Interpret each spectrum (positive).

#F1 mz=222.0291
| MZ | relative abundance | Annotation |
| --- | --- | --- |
| 70.0654 | 6 | C4H8N+ |
| 72.0810 | 78 | C4H10N+ |
| 74.0602 | 5 | C3H8NO+ |
| 84.0807 | 14 | C5H10N+ |
| 86.0964 | 68 | C5H12N+ |
| 96.9218 | 100 |  |
| 104.1071 | 12 | C5H14NO+ |
| 108.0443 | 6 |  |
| 118.0860 | 16 |  |
| 130.0863 | 15 |  |
| 162.9555 | 73 | C2H5KO4P+ |
| 163.0755 | 12 |  |
| 164.9304 | 30 |  |
| 168.1024 | 7 |  |
| 186.1132 | 24 |  |
| 204.1237 | 5 |  |
| 205.0960 | 6 |  |
| 222.0294 | 72 | C5H14KNO4P+ (precursor) |
Best ion formula, uncertain: C5H14KNO4P+. This ion alone may not settle the call. Eluted at 0.3 min.

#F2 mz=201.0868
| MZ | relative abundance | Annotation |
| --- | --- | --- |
| 81.0447 | 14 | C4H5N2+ |
| 95.0603 | 15 | C5H7N2+ |
| 109.0396 | 28 | C5H5N2O+ |
| 111.0551 | 14 | C5H7N2O+ |
| 123.0552 | 15 | C6H7N2O+ |
| 125.0709 | 18 | C6H9N2O+ |
| 137.0707 | 16 | C7H9N2O+ |
| 139.0863 | 17 | C7H11N2O+ |
| 141.0656 | 14 | C6H9N2O2+ |
| 151.0501 | 47 | C7H7N2O2+ |
| 153.1022 | 11 |  |
| 155.0814 | 15 | C7H11N2O2+ |
| 165.0657 | 51 | C8H9N2O2+ |
| 165.1020 | 35 |  |
| 183.0763 | 49 | C8H11N2O3+ |
| 183.1126 | 56 |  |
| 184.0967 | 12 |  |
| 201.0868 | 100 | C8H13N2O4+ (precursor) |
Best ion formula, uncertain: C8H13N2O4+. The call may need more than this one scan. Eluted at 0.3 min.
Structure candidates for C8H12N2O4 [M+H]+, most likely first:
O=C1C(CO)N=C(O)C2CC(O)CN12: 0.34
O=C1NC(CO)C(=O)N2CCOCC12: 0.04
O=C1NC(CO)C(=O)N2CCC(O)C12 (in silico): 0.03
not listed: 0.59

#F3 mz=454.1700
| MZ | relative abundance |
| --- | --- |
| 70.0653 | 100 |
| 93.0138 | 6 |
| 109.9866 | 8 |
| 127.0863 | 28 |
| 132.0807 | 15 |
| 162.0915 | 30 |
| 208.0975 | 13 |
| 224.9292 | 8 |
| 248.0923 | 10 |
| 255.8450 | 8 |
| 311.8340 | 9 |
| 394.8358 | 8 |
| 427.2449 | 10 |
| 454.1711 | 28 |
By mass alone: 132.0807 C9H10N+, 70.0653 C4H8N+. Possible markers: 70.0653 (proline immonium). No confident formula. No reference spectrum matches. Eluted at 0.7 min.

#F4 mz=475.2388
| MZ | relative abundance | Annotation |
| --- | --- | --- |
| 86.0964 | 100 | C5H12N+ |
| 199.1803 | 37 | C11H23N2O+ |
| 227.1748 | 13 | C12H23N2O2+ |
| 249.0723 | 8 | C8H13N2O7+ |
Best ion formula, uncertain: C20H35N4O9+. This scan alone may not settle the call. Eluted at 0.8 min.

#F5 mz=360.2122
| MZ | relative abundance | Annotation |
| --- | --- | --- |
| 70.0653 | 12 | C4H8N+ |
| 86.0964 | 100 | C5H12N+ |
| 133.0609 | 3 |  |
| 199.1804 | 42 | C11H23N2O+ |
| 200.1836 | 3 |  |
| 227.1761 | 11 | C12H23N2O2+ |
| 247.1285 | 4 |  |
Likely formula C16H29N3O6 ([M+H]+, ion C16H30N3O6+). Eluted at 0.8 min.
Structure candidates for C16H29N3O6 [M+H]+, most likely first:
Ile-Ile-Asp, CCC(C)C(N)C(=O)NC(C(=O)NC(CC(=O)O)C(=O)O)C(C)CC: 0.11
Ile-Leu-Asp, CCC(C)C(N)C(=O)NC(CC(C)C)C(=O)NC(CC(=O)O)C(=O)O: 0.09
Leu-Ile-Asp, CCC(C)C(NC(=O)C(N)CC(C)C)C(=O)NC(CC(=O)O)C(=O)O: 0.08
Leu-Leu-Asp, CC(C)CC(N)C(=O)NC(CC(C)C)C(=O)NC(CC(=O)O)C(=O)O: 0.06
not listed: 0.66

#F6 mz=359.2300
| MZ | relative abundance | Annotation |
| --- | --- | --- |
| 70.0653 | 35 | C4H8N+ |
| 84.0447 | 2 |  |
| 86.0964 | 100 | C5H12N+ |
| 87.0549 | 2 |  |
| 98.0597 | 4 | C5H8NO+ |
| 110.0710 | 3 |  |
| 117.0812 | 2 |  |
| 126.0541 | 3 |  |
| 127.0860 | 3 |  |
| 133.0602 | 14 | C4H9N2O3+ |
| 163.0744 | 2 |  |
| 173.0927 | 3 |  |
| 199.1802 | 49 | C11H23N2O+ |
| 218.0306 | 3 |  |
| 227.1757 | 18 | C12H23N2O2+ |
Tentatively Ile-Leu-Asn, CCC(C)C(N)C(=O)NC(CC(C)C)C(=O)NC(CC(N)=O)C(=O)O or a related isomer (C16H30N4O5, [M+H]+). Class: Polypeptides. Eluted at 0.9 min.
Structure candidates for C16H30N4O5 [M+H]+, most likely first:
Ile-Leu-Asn, CCC(C)C(N)C(=O)NC(CC(C)C)C(=O)NC(CC(N)=O)C(=O)O: 0.11
Leu-Leu-Asn, CC(C)CC(N)C(=O)NC(CC(C)C)C(=O)NC(CC(N)=O)C(=O)O: 0.06
Leu-Ile-Asn, CCC(C)C(NC(=O)C(N)CC(C)C)C(=O)NC(CC(N)=O)C(=O)O: 0.05
Ile-Ile-Asn, CCC(C)C(N)C(=O)NC(C(=O)NC(CC(N)=O)C(=O)O)C(C)CC: 0.05
not listed: 0.73

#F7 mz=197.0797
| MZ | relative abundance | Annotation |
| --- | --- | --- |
| 59.0495 | 100 | C3H7O+ |
| 97.0283 | 5 | C5H5O2+ |
| 103.0752 | 36 |  |
| 113.9635 | 4 |  |
| 123.0441 | 6 | C7H7O2+ |
| 125.0231 | 33 | C6H5O3+ |
| 126.9550 | 12 |  |
| 131.9740 | 4 |  |
| 137.0596 | 4 | C8H9O2+ |
| 144.9659 | 14 |  |
| 150.0910 | 5 |  |
| 151.0749 | 14 | C9H11O2+ |
| 151.0866 | 7 |  |
| 167.1180 | 14 |  |
| 174.9852 | 14 |  |
| 179.0690 | 8 |  |
| 179.0829 | 5 |  |
| 197.0801 | 20 | C10H13O4+ (precursor) |
Best ion formula, uncertain: C10H13O4+. Eluted at 1.0 min.

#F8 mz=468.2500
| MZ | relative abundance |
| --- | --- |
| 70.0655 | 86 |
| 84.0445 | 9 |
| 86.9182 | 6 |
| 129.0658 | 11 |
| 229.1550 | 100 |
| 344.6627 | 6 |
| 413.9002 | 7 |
By mass alone: 129.0658 C5H9N2O2+, 84.0445 C4H6NO+, 70.0655 C4H8N+. Possible markers: 70.0655 (proline immonium). Candidate ion formulas, none certain: C26H34N3O5+, score 0.08. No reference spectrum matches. Eluted at 1.4 min.

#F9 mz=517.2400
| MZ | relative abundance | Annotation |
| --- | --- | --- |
| 70.0654 | 81 | C4H8N+ |
| 92.1292 | 5 |  |
| 98.0599 | 6 | C5H8NO+ |
| 130.0499 | 11 | C5H8NO3+ |
| 130.0645 | 8 | C9H8N+ |
| 147.0765 | 37 | C5H11N2O3+ |
| 235.9283 | 6 |  |
| 244.1290 | 100 | C10H18N3O4+ |
| 432.1030 | 8 |  |
Best ion formula, uncertain: C24H33N6O7+. Eluted at 1.9 min.
Structure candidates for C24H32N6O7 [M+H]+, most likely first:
NC(=O)CCC(NC(=O)C1CCCN1C(=O)C(Cc1c[nH]c2ccccc12)NC(=O)C(N)CO)C(=O)O (in silico): 0.11
NC(=O)CCC(NC(=O)C1CCCN1C(=O)C(CO)NC(=O)C(N)Cc1c[nH]c2ccccc12)C(=O)O (in silico): 0.04
not listed: 0.85

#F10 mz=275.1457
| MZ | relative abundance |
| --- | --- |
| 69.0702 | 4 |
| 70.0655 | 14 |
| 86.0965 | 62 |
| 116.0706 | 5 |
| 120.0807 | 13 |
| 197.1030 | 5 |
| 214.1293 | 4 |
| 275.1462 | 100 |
By mass alone: 70.0655 C4H8N+, 69.0702 C5H9+. Possible markers: 70.0655 (proline immonium). No confident formula. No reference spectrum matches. Eluted at 1.9 min.

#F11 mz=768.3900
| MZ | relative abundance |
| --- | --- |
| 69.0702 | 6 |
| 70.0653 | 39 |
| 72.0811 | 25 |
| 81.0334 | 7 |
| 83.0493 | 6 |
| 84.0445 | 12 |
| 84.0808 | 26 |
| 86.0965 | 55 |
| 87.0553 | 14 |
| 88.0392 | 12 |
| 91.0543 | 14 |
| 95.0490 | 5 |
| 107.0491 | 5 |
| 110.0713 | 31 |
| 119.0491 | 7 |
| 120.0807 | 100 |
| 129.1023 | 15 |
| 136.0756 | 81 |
By mass alone: 136.0756 C8H10NO+, 129.1023 C6H13N2O+, 120.0807 C8H10N+, 91.0543 C7H7+, 88.0392 C3H6NO2+, 87.0553 C3H7N2O+, 86.0965 C5H12N+, 84.0808 C5H10N+, 84.0445 C4H6NO+, 83.0493 C5H7O+, 81.0334 C5H5O+, 72.0811 C4H10N+, 70.0653 C4H8N+, 69.0702 C5H9+. Possible markers: 136.0756 (tyrosine immonium), 120.0807 (phenylalanine immonium), 86.0965 (leucine or isoleucine immonium). No confident formula. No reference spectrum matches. Eluted at 4.3 min.

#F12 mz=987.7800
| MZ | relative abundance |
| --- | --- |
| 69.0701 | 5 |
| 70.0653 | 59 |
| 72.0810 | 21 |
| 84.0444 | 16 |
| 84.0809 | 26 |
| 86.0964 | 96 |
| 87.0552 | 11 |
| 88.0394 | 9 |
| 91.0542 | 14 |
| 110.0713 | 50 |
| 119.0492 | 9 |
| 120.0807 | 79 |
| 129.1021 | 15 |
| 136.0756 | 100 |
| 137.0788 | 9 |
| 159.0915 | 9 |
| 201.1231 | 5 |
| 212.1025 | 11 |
By mass alone: 159.0915 C10H11N2+, 136.0756 C8H10NO+, 120.0807 C8H10N+, 91.0542 C7H7+, 88.0394 C3H6NO2+, 87.0552 C3H7N2O+, 86.0964 C5H12N+, 84.0809 C5H10N+, 84.0444 C4H6NO+, 72.0810 C4H10N+, 70.0653 C4H8N+. Possible markers: 136.0756 (tyrosine immonium), 120.0807 (phenylalanine immonium), 86.0964 (leucine or isoleucine immonium). No confident formula. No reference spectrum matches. Eluted at 4.5 min.

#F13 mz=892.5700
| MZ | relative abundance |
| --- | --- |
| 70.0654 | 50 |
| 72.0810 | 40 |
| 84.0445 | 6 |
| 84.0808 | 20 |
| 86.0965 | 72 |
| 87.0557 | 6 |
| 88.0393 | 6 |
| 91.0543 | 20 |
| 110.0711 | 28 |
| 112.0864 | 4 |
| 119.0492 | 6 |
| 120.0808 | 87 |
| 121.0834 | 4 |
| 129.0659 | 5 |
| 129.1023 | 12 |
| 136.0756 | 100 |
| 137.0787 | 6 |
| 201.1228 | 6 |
By mass alone: 136.0756 C8H10NO+, 129.1023 C6H13N2O+, 120.0808 C8H10N+, 110.0711 C5H8N3+, 91.0543 C7H7+, 88.0393 C3H6NO2+, 87.0557 C3H7N2O+, 86.0965 C5H12N+, 84.0808 C5H10N+, 84.0445 C4H6NO+, 72.0810 C4H10N+, 70.0654 C4H8N+. Possible markers: 136.0756 (tyrosine immonium), 120.0808 (phenylalanine immonium), 110.0711 (histidine immonium). No confident formula. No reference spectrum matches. Eluted at 4.7 min.

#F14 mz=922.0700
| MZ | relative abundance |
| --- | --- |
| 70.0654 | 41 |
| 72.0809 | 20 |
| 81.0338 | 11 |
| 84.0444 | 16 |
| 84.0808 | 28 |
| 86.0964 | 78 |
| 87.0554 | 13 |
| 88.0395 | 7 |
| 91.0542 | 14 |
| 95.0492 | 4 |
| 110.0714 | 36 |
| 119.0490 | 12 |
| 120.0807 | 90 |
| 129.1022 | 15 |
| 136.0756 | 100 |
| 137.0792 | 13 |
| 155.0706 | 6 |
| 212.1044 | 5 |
By mass alone: 155.0706 C8H11O3+, 136.0756 C8H10NO+, 129.1022 C6H13N2O+, 120.0807 C8H10N+, 91.0542 C7H7+, 88.0395 C3H6NO2+, 87.0554 C3H7N2O+, 86.0964 C5H12N+, 84.0808 C5H10N+, 84.0444 C4H6NO+, 81.0338 C5H5O+, 72.0809 C4H10N+, 70.0654 C4H8N+. Possible markers: 136.0756 (tyrosine immonium), 120.0807 (phenylalanine immonium), 86.0964 (leucine or isoleucine immonium). No confident formula. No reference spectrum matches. Eluted at 4.7 min.

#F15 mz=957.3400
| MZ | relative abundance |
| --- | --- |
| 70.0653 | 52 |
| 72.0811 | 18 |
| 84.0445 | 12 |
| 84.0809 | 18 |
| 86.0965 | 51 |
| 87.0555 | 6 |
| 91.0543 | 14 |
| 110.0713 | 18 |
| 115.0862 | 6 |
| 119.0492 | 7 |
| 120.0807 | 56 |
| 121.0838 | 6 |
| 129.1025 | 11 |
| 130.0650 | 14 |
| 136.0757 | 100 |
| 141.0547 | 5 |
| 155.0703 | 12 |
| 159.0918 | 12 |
By mass alone: 159.0918 C10H11N2+, 155.0703 C8H11O3+, 136.0757 C8H10NO+, 130.0650 C9H8N+, 129.1025 C6H13N2O+, 120.0807 C8H10N+, 115.0862 C5H11N2O+, 110.0713 C5H8N3+, 91.0543 C7H7+, 87.0555 C3H7N2O+, 86.0965 C5H12N+, 84.0809 C5H10N+, 84.0445 C4H6NO+, 72.0811 C4H10N+, 70.0653 C4H8N+. Possible markers: 136.0757 (tyrosine immonium), 120.0807 (phenylalanine immonium), 110.0713 (histidine immonium). No confident formula. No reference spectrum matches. Eluted at 4.8 min.

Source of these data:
Organism: Homo sapiens
MS platform: Q Exactive
Preparation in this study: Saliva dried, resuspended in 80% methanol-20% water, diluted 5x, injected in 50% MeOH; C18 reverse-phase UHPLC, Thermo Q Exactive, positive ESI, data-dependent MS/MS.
Sample: extract: 80% methanol; time: waking; material: saliva
Dataset: SEED - Saliva Dataset
